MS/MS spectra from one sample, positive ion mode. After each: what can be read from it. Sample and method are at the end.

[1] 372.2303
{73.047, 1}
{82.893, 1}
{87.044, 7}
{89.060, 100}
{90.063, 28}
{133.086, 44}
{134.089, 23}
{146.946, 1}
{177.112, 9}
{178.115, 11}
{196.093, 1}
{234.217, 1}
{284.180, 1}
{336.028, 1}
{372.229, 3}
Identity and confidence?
By mass alone: 89.060 C4H9O2+, 87.044 C4H7O2+. Commonly read as 89.060 (polyethylene glycol unit), though other structures fit. No formula scored well. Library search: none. It comes off at 11 s.

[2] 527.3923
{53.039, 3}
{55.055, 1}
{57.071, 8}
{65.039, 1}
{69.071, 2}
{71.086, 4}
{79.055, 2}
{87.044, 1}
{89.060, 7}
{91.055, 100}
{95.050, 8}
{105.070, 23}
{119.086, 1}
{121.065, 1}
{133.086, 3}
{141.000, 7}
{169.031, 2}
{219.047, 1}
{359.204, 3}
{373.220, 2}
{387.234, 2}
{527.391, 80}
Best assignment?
Formula candidates: C30H55O7+ (score 0.63, explains 81%). The first would be C30H54O7 as [M+H]+. If C30H55O7+: peaks explained: 105.070 C8H9+, 95.050 C6H7O+, 91.055 C7H7+, 57.071 C4H9+. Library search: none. It comes off at 12 s.

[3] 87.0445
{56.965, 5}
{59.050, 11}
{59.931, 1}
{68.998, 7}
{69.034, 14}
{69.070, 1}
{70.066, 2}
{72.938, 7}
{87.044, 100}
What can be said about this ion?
Mass differences fit H2O to 69.034, CO to 59.050. By mass alone: 69.034 C4H5O+, 59.050 C3H7O+. No formula scored well. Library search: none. It comes off at 14 s.

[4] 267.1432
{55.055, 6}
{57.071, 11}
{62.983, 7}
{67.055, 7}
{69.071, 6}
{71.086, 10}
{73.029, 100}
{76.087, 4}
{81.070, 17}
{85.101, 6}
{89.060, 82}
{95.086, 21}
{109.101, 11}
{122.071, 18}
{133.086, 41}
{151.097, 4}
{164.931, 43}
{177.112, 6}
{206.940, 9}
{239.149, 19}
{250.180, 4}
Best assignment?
Mass differences fit CO to 239.149. Fragments: 95.086 C7H11+, 89.060 C4H9O2+, 73.029 C3H5O2+. Likely formula C11H22O7 ([M+H]+, ion C11H23O7+). Class: Carboxylic acids and derivatives. Estimated probability 0.80. It comes off at 14 s.
Chance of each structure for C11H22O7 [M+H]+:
O=COCCOCCOCCOCCOCCO (in silico): 20%
none of these: 80%

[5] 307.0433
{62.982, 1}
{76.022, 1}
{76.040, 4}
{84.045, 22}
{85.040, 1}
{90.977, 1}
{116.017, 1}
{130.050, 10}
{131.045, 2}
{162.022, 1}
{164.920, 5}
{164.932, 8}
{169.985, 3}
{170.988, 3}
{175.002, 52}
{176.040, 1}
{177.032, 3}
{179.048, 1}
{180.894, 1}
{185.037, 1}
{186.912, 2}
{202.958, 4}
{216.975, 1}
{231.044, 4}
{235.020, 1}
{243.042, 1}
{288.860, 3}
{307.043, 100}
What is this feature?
Mass differences fit C5H8O4 to 175.002. By mass alone: 130.050 C5H8NO3+, 84.045 C4H6NO+, 76.040 C2H6NO2+. Commonly read as 84.045 (glutamate or glutamine fragment), though other structures fit. Formula candidates: C8H12N4O7P+ (score 0.25, explains 59%). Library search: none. It comes off at 16 s.

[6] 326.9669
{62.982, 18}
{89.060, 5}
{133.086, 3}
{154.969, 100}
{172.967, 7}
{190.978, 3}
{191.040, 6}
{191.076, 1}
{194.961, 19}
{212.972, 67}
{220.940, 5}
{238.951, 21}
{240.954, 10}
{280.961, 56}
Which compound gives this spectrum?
Likely inorganic or metal-containing ion. Estimated probability 0.80. It comes off at 16 s.

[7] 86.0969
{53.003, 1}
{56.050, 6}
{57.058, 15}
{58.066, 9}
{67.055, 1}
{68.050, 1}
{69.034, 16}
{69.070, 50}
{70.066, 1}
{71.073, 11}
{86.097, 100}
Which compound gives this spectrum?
Mass differences fit NH3 to 69.070, C2H4 to 58.066. By mass alone: 69.070 C5H9+, 58.066 C3H8N+, 56.050 C3H6N+. No formula scored well. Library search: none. It comes off at 16 s.

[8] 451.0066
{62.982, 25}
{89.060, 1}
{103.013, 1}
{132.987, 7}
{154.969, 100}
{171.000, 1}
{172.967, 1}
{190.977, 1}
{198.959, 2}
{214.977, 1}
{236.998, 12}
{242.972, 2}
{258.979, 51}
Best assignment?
Likely inorganic or metal-containing ion. Estimated probability 0.80. It comes off at 18 s.

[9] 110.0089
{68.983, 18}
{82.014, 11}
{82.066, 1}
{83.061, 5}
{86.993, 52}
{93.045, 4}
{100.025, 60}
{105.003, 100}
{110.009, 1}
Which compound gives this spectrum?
Likely magnesium adduct ion: MgC3H4NO2+. Estimated probability 0.96. It comes off at 18 s.

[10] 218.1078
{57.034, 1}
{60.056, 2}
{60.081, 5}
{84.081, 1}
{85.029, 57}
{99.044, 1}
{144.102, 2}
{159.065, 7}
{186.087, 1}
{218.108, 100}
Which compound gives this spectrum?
By mass alone: 60.081 C3H10N+. No formula scored well. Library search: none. It comes off at 19 s.

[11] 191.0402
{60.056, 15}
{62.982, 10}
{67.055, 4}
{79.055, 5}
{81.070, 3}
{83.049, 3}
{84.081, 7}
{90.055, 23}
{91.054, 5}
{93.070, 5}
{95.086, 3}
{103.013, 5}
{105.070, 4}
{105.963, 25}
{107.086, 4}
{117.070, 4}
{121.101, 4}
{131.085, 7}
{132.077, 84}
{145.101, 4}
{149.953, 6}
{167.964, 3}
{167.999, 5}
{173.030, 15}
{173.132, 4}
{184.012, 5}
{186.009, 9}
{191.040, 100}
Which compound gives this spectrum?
Mass differences fit H2O to 173.030. No formula scored well. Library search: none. It comes off at 20 s.

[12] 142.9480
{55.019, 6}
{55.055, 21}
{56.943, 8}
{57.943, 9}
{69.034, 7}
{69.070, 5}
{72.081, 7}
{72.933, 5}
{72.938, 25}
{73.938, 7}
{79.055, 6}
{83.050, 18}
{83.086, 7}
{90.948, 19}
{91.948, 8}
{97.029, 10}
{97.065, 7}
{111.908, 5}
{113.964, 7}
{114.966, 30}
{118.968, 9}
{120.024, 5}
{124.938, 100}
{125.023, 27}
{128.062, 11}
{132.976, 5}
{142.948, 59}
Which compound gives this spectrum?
Mass differences fit H2O to 124.938. No formula scored well. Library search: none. It comes off at 20 s.

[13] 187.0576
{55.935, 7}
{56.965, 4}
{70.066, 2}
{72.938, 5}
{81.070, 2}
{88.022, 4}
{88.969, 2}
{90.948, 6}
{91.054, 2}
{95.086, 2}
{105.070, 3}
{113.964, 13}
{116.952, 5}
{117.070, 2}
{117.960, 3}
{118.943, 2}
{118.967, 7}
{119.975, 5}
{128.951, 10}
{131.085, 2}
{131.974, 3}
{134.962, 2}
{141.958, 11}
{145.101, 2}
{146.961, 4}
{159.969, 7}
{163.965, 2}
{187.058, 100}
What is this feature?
Likely inorganic or metal-containing ion. A better scan would help confirm this. Estimated probability 0.78. It comes off at 21 s.

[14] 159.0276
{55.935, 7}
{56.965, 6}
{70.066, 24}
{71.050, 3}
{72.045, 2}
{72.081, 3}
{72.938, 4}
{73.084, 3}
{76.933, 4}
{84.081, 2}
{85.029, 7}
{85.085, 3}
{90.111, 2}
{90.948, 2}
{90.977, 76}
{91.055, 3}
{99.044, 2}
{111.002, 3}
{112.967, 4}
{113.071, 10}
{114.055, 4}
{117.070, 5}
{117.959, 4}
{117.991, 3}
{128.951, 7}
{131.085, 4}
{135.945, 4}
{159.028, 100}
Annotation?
By mass alone: 85.029 C4H5O2+. No formula scored well. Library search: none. It comes off at 22 s.

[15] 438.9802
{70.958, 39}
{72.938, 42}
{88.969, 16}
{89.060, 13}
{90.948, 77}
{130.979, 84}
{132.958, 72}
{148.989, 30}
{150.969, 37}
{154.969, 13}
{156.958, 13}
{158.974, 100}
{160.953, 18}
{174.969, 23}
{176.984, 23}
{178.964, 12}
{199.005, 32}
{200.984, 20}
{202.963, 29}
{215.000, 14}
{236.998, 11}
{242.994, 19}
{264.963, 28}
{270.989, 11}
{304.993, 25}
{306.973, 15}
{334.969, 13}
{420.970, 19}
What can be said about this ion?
Likely inorganic or metal-containing ion. Estimated probability 0.80. It comes off at 24 s.

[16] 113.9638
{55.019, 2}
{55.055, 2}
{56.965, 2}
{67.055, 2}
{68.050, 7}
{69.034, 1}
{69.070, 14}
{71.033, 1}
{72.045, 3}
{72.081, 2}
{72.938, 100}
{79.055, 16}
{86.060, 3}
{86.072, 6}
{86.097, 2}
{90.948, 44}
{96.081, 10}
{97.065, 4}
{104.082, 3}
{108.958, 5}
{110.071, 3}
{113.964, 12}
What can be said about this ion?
Likely iron adduct ion: FeC2H4NO+. Estimated probability 0.97. It comes off at 25 s.

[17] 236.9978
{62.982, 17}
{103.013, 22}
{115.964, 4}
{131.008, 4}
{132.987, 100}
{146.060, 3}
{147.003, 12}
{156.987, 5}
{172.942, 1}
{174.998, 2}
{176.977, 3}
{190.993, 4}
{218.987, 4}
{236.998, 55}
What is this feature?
Formula candidates: C7H10O5PS+ (score 0.41, explains 64%); C8H10ClO4S+ (score 0.13, explains 59%). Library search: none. It comes off at 26 s.

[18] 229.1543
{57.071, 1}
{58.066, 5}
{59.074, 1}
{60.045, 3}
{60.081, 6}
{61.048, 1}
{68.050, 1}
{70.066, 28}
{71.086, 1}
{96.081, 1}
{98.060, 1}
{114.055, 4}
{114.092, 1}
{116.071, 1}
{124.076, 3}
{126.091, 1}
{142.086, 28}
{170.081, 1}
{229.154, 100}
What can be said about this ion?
[M]+ of C11H21N2O3; best candidate, uncertain: Tmap, CC(C(=O)N1CCCC1C(=O)[O-])[N+](C)(C)C. Class: Carboxylic acids and derivatives. Estimated probability 0.70. It comes off at 27 s.
Chance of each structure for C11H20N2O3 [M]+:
Tmap, CC(C(=O)N1CCCC1C(=O)[O-])[N+](C)(C)C: 70%
none of these: 30%

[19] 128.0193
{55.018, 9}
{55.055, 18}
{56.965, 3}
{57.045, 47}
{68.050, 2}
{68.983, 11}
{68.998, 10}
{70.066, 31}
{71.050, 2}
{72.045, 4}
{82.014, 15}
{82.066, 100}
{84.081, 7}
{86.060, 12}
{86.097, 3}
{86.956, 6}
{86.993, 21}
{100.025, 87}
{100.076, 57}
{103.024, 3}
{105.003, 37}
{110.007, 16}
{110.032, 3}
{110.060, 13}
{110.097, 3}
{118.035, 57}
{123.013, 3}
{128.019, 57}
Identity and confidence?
Likely magnesium adduct ion: MgC3H6NO3+. Estimated probability 0.87. It comes off at 28 s.

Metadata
Organism or sample type: Mus musculus infected with Trypanosoma cruzi
Instrument: q-exactive plus
This injection: material: left ventricle, outer wall; health: chronic Chagas disease; treatment: Trypanosoma cruzi infection
Study: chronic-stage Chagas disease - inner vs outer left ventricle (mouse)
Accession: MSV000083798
